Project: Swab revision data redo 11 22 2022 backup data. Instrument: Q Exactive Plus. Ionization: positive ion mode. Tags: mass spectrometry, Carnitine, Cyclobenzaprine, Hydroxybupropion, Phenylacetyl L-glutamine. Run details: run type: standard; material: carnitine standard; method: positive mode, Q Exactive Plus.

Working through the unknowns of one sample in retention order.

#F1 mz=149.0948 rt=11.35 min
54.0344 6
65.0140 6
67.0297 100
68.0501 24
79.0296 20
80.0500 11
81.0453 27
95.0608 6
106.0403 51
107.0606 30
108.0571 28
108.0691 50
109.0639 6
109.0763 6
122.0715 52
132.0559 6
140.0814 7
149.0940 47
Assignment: By mass alone: 109.0763 C6H9N2+, 107.0606 C6H7N2+, 95.0608 C5H7N2+, 81.0453 C4H5N2+, 80.0500 C5H6N+. No confident formula. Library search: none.

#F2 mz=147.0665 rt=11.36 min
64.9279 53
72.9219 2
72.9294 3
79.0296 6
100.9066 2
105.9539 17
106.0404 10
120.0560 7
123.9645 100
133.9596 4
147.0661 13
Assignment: Ion formula probably C7H7N4+. This spectrum alone may not be enough to confirm it. Much of the strong signal is not assigned to this ion.

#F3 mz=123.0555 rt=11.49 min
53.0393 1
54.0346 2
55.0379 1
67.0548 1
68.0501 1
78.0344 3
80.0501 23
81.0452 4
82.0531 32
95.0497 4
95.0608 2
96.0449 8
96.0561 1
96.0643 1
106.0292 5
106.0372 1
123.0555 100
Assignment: [M+H]+ of C6H6N2O, probably Nicotinamide, NC(=O)c1cccnc1. Likely class: Pyridines and derivatives. Estimated probability 0.89.
Annotated peaks: 123.0555: C6H7N2O+ precursor | 106.0292: C6H4NO+ loss of NH3 | 96.0449: C5H6NO+ loss of HCN | 95.0608: C5H7N2+ loss of CO | 81.0452: C4H5N2+ loss of C2H2O | 80.0501: C5H6N+ loss of HNCO | 78.0344: C5H4N+ loss of CH3NO | 54.0346: C3H4N+ loss of C3H3NO
Possible structures for C6H6N2O [M+H]+ (probability): Nicotinamide, NC(=O)c1cccnc1 (0.89) | not listed (0.11)

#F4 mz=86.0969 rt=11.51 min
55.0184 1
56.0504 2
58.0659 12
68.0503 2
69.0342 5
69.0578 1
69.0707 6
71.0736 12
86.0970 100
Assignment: C5H12N+; most likely C5H11N as [M+H]+. No structure assigned. Estimated probability 0.77.
Annotated peaks: 86.0970: C5H12N+ precursor | 69.0707: C5H9+ loss of NH3 | 58.0659: C3H8N+ loss of C2H4 | 56.0504: C3H6N+ loss of C2H6

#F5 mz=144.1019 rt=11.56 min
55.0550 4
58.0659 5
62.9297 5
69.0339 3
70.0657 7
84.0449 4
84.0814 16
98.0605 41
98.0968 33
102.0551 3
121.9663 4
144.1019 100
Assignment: Ion formula C7H14NO2+; adduct and structure open. This scan alone may not settle the call. Estimated probability 0.97.
Annotated peaks: 144.1019: C7H14NO2+ precursor | 102.0551: C4H8NO2+ loss of C3H6 | 98.0968: C6H12N+ loss of CH2O2 | 98.0605: C5H8NO+ loss of C2H6O | 84.0814: C5H10N+ loss of C2H4O2 | 84.0449: C4H6NO+ loss of C3H8O | 70.0657: C4H8N+ loss of C3H6O2 | 69.0339: C4H5O+ loss of C3H9NO | 58.0659: C3H8N+ loss of C4H6O2 | 55.0550: C4H7+ loss of C3H7NO2

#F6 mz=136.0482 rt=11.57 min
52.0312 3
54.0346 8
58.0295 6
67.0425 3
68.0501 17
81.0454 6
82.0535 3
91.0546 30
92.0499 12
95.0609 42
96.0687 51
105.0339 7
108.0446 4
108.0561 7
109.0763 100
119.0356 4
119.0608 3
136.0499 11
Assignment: By mass alone: 81.0454 C4H5N2+, 68.0501 C4H6N+, 58.0295 C2H4NO+, 54.0346 C3H4N+. No confident formula. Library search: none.

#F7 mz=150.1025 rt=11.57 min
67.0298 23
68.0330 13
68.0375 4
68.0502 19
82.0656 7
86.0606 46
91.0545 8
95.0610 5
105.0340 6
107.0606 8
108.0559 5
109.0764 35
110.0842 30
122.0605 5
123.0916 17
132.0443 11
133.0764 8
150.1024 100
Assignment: Ion formula C8H12N3+; adduct and structure open. Estimated probability 0.99.
Annotated peaks: 150.1024: C8H12N3+ precursor | 133.0764: C8H9N2+ loss of NH3 | 123.0916: C7H11N2+ loss of HCN | 109.0764: C6H9N2+ loss of C2H3N | 108.0559: C5H6N3+ loss of C3H6 | 107.0606: C6H7N2+ loss of C2H5N | 95.0610: C5H7N2+ loss of C3H5N | 91.0545: C7H7+ loss of CH5N3 | 82.0656: C5H8N+ loss of C3H4N2 | 68.0502: C4H6N+ loss of C4H6N2 | 67.0298: C3H3N2+ loss of C5H9N

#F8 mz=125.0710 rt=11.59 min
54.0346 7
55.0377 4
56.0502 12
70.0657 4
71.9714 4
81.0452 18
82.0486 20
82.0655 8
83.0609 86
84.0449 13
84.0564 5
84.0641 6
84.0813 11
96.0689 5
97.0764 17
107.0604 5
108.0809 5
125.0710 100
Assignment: C6H9N2O+; most likely C6H8N2O as [M+H]+. No structure assigned. Estimated probability 0.83.
Annotated peaks: 125.0710: C6H9N2O+ precursor | 107.0604: C6H7N2+ loss of H2O | 97.0764: C5H9N2+ loss of CO | 84.0449: C4H6NO+ loss of C2H3N | 83.0609: C4H7N2+ loss of C2H2O | 82.0655: C5H8N+ loss of HNCO | 81.0452: C4H5N2+ loss of C2H4O | 70.0657: C4H8N+ loss of C2HNO | 56.0502: C3H6N+ loss of C3H3NO | 54.0346: C3H4N+ loss of C3H5NO

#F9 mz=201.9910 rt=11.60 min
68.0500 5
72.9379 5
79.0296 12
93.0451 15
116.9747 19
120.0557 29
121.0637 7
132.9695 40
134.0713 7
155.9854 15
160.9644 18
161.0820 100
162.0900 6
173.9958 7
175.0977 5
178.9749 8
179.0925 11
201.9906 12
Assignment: Reads as iron adduct ion (FeC4H8N3O3+). Estimated probability 0.96.

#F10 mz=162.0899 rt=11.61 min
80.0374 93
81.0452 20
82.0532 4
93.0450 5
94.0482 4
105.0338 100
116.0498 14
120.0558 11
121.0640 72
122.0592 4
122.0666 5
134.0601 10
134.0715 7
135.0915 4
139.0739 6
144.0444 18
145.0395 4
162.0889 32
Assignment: By mass alone: 116.0498 C8H6N+, 93.0450 C5H5N2+. No confident formula. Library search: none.

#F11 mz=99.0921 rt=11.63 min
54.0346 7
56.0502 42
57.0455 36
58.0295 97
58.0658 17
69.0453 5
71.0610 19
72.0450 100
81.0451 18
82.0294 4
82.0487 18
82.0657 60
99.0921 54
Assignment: Ion formula C5H11N2+; adduct and structure open.

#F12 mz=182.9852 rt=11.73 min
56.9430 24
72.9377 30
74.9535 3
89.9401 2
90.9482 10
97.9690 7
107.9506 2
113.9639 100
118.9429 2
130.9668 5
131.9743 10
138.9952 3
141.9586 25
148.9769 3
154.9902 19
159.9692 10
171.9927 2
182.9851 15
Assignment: Likely inorganic or metal-containing ion. Estimated probability 0.80.

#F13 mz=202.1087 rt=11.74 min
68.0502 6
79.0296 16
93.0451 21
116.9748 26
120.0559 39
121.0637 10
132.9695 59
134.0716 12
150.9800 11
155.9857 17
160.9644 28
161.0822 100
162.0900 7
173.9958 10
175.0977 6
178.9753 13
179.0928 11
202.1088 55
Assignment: Ion formula C10H12N5+; adduct and structure open. This scan alone may not settle the call. Estimated probability 0.98.
Annotated peaks: 202.1088: C10H12N5+ precursor | 175.0977: C9H11N4+ loss of HCN | 161.0822: C8H9N4+ loss of C2H3N | 134.0716: C7H8N3+ loss of C3H4N2 | 121.0637: C6H7N3+• | 120.0559: C6H6N3+ loss of C4H6N2 | 93.0451: C5H5N2+ | 79.0296: C4H3N2+ | 68.0502: C4H6N+

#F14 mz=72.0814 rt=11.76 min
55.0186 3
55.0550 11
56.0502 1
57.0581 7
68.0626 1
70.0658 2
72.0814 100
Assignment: C4H10N+; most likely C4H9N as [M+H]+. No structure assigned. Estimated probability 0.88.
Annotated peaks: 72.0814: C4H10N+ precursor | 56.0502: C3H6N+ loss of CH4 | 55.0550: C4H7+ loss of NH3
Possible structures (probability): Pyrrolidine, C1CCNC1 as [M+H]+ (0.24) | 1-amino-2-methylpropan-2-ol, CC(C)(O)CN as [M+H-H2O]+ (0.05) | not listed (0.71)

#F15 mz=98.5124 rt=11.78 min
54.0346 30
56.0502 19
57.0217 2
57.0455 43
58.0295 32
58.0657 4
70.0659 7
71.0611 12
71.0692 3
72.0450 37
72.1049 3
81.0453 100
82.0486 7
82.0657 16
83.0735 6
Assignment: No confident formula. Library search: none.

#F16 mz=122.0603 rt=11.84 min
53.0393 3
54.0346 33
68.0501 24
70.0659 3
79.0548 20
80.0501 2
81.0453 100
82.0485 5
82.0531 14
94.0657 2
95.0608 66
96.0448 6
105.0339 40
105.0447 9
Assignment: C7H8NO+; most likely C7H7NO as [M+H]+. No structure assigned.

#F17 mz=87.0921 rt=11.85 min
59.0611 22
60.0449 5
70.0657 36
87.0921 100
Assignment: C4H11N2+; most likely C4H10N2 as [M+H]+. No structure assigned. Estimated probability 0.83.
Annotated peaks: 87.0921: C4H11N2+ precursor | 70.0657: C4H8N+ loss of NH3 | 59.0611: C2H7N2+ loss of C2H4

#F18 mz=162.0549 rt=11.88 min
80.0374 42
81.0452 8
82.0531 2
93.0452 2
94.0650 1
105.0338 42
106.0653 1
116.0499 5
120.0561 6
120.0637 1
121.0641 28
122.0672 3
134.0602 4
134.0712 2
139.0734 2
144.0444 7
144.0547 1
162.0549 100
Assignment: Ion formula C9H8NO2+; adduct and structure open.

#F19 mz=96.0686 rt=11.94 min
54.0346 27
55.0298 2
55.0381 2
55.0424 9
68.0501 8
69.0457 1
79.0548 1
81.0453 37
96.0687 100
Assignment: By mass alone: 81.0453 C4H5N2+, 68.0501 C4H6N+, 55.0298 C2H3N2+, 54.0346 C3H4N+. No confident formula. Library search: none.

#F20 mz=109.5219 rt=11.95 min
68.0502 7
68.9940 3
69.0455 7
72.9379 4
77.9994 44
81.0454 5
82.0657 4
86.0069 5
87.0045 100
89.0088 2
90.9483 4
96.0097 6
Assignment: No confident formula. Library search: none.

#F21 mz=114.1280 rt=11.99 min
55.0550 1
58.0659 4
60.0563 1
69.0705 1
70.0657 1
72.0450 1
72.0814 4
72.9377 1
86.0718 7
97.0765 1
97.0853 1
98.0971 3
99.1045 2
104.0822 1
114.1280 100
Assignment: C7H16N+; most likely C7H15N as [M+H]+. No structure assigned. Estimated probability 0.72.
Annotated peaks: 114.1280: C7H16N+ precursor | 98.0971: C6H12N+ loss of CH4 | 72.0814: C4H10N+ loss of C3H6 | 70.0657: C4H8N+ loss of C3H8 | 69.0705: C5H9+ loss of C2H7N | 58.0659: C3H8N+ loss of C4H8 | 55.0550: C4H7+ loss of C3H9N
Possible structures for C7H15N [M+H]+ (probability): 1-methylazepane, CN1CCCCCC1 (0.20) | N,N,1,2-tetramethylcyclopropan-1-amine, CC1CC1(C)N(C)C (0.11) | CN(C)C1CC1(C)C (0.07) | not listed (0.62)

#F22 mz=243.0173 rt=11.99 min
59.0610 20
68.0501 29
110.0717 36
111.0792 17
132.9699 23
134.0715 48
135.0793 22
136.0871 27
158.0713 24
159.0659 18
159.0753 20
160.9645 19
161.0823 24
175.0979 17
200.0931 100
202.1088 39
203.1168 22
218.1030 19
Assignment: Likely inorganic or metal-containing ion. This scan alone may not settle the call. Estimated probability 0.74.

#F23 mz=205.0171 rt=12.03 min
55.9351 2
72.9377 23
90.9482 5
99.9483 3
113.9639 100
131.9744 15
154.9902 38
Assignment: Likely inorganic or metal-containing ion. Estimated probability 0.80.

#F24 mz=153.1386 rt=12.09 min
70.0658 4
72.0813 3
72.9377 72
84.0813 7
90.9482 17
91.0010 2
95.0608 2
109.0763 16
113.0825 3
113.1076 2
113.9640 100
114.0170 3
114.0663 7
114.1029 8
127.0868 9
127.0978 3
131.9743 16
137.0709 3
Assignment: Ion formula probably C9H17N2+. This spectrum alone may not be enough to confirm it. Much of the strong signal is not assigned to this ion.

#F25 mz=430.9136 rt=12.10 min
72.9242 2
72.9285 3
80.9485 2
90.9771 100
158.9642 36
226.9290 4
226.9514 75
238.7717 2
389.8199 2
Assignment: Reads as salt cluster ion (C6H6O12Na7+). Estimated probability 0.84.
